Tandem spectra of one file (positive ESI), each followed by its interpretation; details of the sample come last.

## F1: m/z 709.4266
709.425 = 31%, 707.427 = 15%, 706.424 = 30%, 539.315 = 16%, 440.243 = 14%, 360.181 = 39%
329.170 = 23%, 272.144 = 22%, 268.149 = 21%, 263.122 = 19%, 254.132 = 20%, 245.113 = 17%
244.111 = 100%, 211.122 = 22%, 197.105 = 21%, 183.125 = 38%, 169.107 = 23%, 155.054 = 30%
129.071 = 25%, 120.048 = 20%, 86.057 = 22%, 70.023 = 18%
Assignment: No annotation. Retention time: 2.9 min.

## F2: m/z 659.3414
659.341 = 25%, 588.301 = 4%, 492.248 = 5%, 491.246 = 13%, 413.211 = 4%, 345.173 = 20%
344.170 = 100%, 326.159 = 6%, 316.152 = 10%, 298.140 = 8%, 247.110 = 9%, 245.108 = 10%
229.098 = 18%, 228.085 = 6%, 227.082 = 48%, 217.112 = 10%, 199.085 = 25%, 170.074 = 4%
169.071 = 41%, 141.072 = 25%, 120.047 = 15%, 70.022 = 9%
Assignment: Ion formula probably C32H47N6O9+. This spectrum alone may not be enough to confirm it. Retention time: 3.0 min.
Annotated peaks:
m/z 169.071 C5H13O6+
m/z 227.082 C13H11N2O2+
m/z 229.098 C13H13N2O2+
m/z 245.108 C17H13N2+
m/z 298.140 C13H20N3O5+
m/z 326.159 C16H24NO6+
m/z 491.246 C19H35N6O9+
m/z 659.341 C32H47N6O9+ precursor
Structure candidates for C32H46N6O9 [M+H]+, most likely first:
CC(N)C(=O)N1CCCC1C(=O)NC(Cc1ccccc1)C(=O)N1CCCC1C(=O)NC(CCC(=O)O)C(=O)NC(C(=O)O)C(C)C (in silico), p=13%
something else, p=87%

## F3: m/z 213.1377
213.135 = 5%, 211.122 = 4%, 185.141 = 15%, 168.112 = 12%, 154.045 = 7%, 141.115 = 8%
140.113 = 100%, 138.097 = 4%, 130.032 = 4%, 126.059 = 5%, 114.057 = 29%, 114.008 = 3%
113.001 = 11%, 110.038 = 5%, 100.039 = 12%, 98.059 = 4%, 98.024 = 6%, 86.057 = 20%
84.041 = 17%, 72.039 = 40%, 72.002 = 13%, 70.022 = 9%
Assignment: Unknown. Retention time: 3.0 min.

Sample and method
Source: Paenibacillus
Acquired on: impact HD
Preparation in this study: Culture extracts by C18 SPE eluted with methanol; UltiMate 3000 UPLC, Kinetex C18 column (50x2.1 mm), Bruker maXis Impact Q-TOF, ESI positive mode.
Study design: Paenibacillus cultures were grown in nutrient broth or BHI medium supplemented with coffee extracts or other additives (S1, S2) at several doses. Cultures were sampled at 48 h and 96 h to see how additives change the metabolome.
Time: 96 h
Material: bacterial culture extract
Medium: Nutrient Broth
Project: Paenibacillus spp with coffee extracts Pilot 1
